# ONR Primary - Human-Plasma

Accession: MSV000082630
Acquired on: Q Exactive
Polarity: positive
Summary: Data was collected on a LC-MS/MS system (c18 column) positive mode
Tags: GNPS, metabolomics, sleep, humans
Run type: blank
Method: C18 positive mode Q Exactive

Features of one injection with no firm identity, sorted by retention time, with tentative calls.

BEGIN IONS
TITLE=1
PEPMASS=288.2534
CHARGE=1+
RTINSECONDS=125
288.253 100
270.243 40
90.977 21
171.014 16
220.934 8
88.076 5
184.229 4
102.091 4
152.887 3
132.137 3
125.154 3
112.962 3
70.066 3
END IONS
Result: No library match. No confident formula. Precursor loses H2O to 270.243.

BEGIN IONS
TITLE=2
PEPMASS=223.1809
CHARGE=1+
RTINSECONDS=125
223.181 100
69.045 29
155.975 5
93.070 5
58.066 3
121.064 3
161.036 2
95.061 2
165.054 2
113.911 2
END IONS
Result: Tentative composition C13H23N2O+. Another ion of the same compound would help confirm this.
Fragment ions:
223.181 C13H23N2O+ precursor
121.064 C8H9O+
95.061 C5H7N2+
93.070 C7H9+
69.045 C3H5N2+
58.066 C3H8N+

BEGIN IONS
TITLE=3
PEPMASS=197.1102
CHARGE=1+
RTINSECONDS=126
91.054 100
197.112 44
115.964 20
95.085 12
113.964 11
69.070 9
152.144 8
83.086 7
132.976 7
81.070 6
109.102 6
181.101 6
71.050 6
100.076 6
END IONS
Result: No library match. No confident formula.

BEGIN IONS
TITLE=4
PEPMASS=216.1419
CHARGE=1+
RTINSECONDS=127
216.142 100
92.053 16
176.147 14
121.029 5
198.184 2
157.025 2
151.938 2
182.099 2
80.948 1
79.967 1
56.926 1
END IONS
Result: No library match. Candidate ion formulas, none certain: C11H22NOS+ 0.49.

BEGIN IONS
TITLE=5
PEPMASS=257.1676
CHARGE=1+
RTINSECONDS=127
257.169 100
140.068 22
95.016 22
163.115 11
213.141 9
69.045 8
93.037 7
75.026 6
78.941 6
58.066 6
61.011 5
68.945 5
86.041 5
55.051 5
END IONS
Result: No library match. No confident formula.

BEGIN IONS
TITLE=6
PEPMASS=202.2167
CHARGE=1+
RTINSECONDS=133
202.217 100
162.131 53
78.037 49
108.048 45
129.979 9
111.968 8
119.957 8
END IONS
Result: Tentative composition C12H28NO+.

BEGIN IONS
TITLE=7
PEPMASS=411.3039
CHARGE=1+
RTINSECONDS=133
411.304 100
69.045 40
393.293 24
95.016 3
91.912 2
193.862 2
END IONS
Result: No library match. Candidate ion formulas, none certain: C23H43N2O2S+ 0.35. Precursor loses H2O to 393.293.

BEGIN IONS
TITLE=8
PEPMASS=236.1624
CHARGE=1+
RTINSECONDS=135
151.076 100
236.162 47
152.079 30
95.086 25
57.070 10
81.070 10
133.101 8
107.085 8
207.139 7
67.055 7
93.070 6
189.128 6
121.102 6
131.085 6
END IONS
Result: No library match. No confident formula.

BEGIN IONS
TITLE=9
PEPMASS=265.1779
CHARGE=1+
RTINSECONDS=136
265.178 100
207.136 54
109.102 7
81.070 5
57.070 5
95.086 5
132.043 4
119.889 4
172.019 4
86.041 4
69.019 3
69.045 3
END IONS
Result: Tentative composition C14H26NaO3+.
Fragment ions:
265.178 C14H26NaO3+ precursor
207.136 C11H20NaO2+
109.102 C8H13+
95.086 C7H11+
81.070 C6H9+
57.070 C4H9+

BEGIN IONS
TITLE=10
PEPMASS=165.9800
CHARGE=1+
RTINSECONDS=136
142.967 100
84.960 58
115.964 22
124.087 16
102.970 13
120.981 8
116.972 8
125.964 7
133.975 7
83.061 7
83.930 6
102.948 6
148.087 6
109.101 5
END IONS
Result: Reads as inorganic or metal-containing ion. A better scan would help confirm this.

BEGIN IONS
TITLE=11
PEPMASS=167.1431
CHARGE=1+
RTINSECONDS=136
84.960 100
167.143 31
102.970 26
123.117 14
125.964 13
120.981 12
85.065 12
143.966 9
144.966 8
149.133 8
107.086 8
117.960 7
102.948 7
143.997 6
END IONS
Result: Ion formula C11H19O+; adduct and structure open. May be an in-source fragment. Much of the strong signal is not assigned to this ion.

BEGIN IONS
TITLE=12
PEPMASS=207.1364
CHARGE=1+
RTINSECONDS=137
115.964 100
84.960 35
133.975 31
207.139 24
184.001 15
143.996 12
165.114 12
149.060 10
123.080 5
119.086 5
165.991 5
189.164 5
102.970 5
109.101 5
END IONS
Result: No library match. No confident formula.

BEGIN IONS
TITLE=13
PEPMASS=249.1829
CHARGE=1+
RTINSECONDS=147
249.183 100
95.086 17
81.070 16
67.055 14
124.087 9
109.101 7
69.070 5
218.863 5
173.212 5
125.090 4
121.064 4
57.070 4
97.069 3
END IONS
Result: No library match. No confident formula.

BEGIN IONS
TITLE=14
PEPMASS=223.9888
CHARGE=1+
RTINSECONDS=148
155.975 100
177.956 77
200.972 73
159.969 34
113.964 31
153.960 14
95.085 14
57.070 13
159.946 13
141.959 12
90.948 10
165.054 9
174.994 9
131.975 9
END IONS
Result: Reads as inorganic or metal-containing ion.

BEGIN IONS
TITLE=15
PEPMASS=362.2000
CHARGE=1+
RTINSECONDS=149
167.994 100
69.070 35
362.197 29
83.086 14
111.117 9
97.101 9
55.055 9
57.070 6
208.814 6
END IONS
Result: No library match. No confident formula.
